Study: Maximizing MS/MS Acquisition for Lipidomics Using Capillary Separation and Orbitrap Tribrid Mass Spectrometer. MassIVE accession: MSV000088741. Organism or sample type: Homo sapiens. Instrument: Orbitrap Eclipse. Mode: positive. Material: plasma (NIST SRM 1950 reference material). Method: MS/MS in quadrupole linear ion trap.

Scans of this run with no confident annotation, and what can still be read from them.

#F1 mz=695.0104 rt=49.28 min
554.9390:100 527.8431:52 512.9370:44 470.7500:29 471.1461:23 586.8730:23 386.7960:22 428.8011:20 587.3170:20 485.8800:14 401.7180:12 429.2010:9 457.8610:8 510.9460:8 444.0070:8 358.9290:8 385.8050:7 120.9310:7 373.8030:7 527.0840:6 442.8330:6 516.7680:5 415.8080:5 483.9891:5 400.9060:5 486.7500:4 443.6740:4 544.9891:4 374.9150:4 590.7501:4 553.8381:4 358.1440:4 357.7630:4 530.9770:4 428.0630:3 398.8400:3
Likely inorganic or metal-containing ion.

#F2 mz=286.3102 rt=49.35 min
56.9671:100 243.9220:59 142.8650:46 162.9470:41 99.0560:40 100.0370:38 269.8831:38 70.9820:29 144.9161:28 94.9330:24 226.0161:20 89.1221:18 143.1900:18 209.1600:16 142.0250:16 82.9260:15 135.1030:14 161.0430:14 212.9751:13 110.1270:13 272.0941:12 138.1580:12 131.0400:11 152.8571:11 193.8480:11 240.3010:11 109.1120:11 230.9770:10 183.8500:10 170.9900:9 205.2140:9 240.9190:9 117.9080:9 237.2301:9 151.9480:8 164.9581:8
No annotation.

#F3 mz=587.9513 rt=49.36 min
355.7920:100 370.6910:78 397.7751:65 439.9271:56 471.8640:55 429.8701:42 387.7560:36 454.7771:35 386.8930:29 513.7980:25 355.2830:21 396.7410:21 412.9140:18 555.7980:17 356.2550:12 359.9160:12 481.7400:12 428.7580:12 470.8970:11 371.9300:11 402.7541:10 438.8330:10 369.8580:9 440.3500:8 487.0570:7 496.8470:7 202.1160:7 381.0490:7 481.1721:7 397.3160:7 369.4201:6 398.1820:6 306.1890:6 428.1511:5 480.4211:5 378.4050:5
Likely inorganic or metal-containing ion.

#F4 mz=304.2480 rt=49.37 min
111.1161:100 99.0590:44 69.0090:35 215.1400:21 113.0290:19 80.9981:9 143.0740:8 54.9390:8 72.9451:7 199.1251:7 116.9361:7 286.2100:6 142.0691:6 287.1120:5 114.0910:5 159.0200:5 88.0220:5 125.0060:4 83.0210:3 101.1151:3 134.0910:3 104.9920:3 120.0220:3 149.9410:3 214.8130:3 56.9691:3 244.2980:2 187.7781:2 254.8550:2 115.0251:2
Ion formula probably C16H34NO4+.

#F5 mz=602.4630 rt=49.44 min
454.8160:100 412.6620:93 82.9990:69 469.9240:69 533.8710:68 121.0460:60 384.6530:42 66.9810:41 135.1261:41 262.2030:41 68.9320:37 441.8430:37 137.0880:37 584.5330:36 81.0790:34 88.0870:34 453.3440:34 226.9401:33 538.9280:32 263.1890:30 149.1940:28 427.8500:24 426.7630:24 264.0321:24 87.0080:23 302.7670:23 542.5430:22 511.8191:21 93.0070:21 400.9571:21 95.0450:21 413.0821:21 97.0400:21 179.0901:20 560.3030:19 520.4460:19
No annotation.

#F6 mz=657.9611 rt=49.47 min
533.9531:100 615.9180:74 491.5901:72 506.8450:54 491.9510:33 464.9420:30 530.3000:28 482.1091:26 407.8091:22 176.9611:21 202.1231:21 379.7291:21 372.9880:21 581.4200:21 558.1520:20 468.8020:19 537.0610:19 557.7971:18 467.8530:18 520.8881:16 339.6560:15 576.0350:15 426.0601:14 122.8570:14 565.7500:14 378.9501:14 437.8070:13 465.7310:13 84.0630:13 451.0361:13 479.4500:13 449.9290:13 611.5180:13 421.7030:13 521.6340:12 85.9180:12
Likely inorganic or metal-containing ion.

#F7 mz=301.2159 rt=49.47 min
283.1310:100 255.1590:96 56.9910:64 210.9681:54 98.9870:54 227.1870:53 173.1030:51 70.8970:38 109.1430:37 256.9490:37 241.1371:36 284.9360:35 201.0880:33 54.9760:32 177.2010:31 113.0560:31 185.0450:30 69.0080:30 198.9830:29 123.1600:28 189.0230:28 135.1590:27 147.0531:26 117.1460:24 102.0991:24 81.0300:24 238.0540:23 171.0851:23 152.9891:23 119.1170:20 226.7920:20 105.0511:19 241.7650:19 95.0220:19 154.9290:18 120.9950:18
Not annotated.

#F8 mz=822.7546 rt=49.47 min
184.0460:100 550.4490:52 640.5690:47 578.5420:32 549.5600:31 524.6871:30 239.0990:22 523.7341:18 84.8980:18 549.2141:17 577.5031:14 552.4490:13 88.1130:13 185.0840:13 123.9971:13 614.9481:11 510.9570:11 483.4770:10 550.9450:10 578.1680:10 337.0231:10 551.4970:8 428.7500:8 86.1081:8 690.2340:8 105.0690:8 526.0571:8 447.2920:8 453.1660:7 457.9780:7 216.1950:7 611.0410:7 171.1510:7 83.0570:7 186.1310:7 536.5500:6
Ion formula probably C51H100NO6+. Much of the strong signal is not assigned to this ion.

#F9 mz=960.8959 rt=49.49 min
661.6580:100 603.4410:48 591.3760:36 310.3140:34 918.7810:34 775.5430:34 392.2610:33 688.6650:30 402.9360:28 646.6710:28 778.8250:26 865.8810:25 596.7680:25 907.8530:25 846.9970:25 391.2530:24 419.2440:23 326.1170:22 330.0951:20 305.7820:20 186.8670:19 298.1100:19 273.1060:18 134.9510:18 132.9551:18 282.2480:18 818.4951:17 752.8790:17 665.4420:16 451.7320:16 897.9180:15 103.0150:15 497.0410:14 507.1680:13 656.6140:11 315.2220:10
Ion formula probably C61H118NO6+.

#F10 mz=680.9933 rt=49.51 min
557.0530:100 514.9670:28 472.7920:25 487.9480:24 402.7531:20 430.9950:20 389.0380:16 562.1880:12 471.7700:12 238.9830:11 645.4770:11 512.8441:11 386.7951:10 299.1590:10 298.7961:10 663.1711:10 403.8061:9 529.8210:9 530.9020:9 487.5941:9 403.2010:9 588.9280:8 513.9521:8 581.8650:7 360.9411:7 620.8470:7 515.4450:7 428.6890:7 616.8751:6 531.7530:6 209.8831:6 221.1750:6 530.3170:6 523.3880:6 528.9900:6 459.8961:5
Likely inorganic or metal-containing ion.

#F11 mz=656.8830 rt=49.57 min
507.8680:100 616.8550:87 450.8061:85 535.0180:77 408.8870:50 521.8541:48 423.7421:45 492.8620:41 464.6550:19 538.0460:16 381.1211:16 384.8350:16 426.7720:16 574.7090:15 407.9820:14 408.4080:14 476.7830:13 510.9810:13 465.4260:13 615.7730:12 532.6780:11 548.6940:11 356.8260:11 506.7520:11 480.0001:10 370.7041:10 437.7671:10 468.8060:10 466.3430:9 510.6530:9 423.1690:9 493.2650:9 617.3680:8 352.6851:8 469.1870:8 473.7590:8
Likely inorganic or metal-containing ion.

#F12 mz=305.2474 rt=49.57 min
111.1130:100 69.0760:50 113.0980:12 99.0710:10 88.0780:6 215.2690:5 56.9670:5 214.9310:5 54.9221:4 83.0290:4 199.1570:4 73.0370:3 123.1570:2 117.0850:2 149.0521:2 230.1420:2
Ion formula probably C20H33O2+. Much of the strong signal is not assigned to this ion.

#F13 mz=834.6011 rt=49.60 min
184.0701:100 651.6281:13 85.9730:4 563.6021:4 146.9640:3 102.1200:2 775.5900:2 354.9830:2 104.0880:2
Ion formula C48H85NO8P+; adduct and structure open.

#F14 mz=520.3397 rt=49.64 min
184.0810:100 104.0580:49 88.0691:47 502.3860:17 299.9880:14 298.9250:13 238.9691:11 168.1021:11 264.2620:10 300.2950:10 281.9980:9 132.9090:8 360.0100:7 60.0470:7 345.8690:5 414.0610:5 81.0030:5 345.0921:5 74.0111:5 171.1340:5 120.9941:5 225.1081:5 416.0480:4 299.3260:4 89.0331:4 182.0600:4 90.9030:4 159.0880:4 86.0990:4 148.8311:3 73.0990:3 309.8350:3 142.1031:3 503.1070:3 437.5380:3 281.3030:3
Ion formula probably C26H51NO7P+.

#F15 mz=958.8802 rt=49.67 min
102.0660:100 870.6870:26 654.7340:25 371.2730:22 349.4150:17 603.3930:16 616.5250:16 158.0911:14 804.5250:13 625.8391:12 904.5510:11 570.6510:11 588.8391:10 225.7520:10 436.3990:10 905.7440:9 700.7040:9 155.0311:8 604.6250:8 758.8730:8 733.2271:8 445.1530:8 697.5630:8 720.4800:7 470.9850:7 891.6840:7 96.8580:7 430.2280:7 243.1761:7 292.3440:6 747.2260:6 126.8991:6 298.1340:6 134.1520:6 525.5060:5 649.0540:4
Ion formula probably C61H116NO6+.
